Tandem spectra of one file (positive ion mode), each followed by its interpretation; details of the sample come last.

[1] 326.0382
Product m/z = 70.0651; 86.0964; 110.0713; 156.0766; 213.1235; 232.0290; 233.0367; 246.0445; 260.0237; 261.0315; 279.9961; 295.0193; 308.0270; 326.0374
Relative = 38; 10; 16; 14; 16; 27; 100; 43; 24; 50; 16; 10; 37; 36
[M+H]+ of C11H11N5O3S2; best candidate, uncertain: Urothion, CSc1c(C(O)CO)sc2nc3nc(N)[nH]c(=O)c3nc12. (p = 0.68). Eluted at 2.3 min.
Chance of each structure for C11H11N5O3S2 [M+H]+: Urothion, CSc1c(C(O)CO)sc2nc3nc(N)[nH]c(=O)c3nc12 (0.68); none of these (0.32)
Peak assignments: m/z 326.0374 precursor; m/z 308.0270 C11H10N5O2S2+ loss of H2O; m/z 279.9961 C9H6N5O2S2+ loss of C2H6O; m/z 261.0315 C10H7N5O2S+•; m/z 260.0237 C10H6N5O2S+ loss of CH6OS; m/z 246.0445 C10H8N5OS+ loss of CH4O2S; m/z 233.0367 C9H7N5OS+•; m/z 232.0290 C9H6N5OS+ loss of C2H6O2S; m/z 110.0713 C5H8N3+; m/z 70.0651 C4H8N+

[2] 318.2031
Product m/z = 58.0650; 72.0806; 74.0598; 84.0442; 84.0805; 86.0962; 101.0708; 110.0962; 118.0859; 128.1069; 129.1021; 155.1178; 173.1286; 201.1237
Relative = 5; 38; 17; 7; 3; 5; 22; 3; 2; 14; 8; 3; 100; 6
Tentatively Thr-Val-Val, CC(C)C(NC(=O)C(NC(=O)C(N)C(C)O)C(C)C)C(=O)O or a related isomer (C14H27N3O5, [M+H]+). Class: Polypeptides. (p = 0.58). Eluted at 2.3 min.
Chance of each structure for C14H27N3O5 [M+H]+: Thr-Val-Val, CC(C)C(NC(=O)C(NC(=O)C(N)C(C)O)C(C)C)C(=O)O (0.58); none of these (0.42)
Peak assignments: m/z 201.1237 C9H17N2O3+; m/z 173.1286 C8H17N2O2+; m/z 129.1021 C6H13N2O+; m/z 128.1069 C7H14NO+; m/z 101.0708 C4H9N2O+; m/z 86.0962 C5H12N+; m/z 84.0442 C4H6NO+; m/z 74.0598 C3H8NO+; m/z 72.0806 C4H10N+; m/z 58.0650 C3H8N+

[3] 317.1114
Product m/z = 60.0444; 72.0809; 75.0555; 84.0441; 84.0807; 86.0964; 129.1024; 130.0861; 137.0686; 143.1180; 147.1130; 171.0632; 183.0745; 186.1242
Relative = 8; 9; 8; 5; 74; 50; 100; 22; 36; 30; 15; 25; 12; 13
Best ion formula, uncertain: C9H22N2O8P+. This ion alone may not settle the call. (p = 0.61). Eluted at 2.3 min.
Peak assignments: m/z 147.1130 C6H15N2O2+; m/z 143.1180 C7H15N2O+; m/z 130.0861 C6H12NO2+; m/z 129.1024 C6H13N2O+; m/z 86.0964 C5H12N+; m/z 84.0807 C5H10N+; m/z 84.0441 C4H6NO+; m/z 75.0555 C2H7N2O+; m/z 72.0809 C4H10N+; m/z 60.0444 C2H6NO+

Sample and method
Organism or sample type: Streptomyces coelicolor
MS platform: Orbitrap ID-X
Preparation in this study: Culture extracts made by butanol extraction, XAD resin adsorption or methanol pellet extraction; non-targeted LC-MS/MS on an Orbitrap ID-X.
Method: Orbitrap ID-X LC-MS/MS
Extract: butanol
Project: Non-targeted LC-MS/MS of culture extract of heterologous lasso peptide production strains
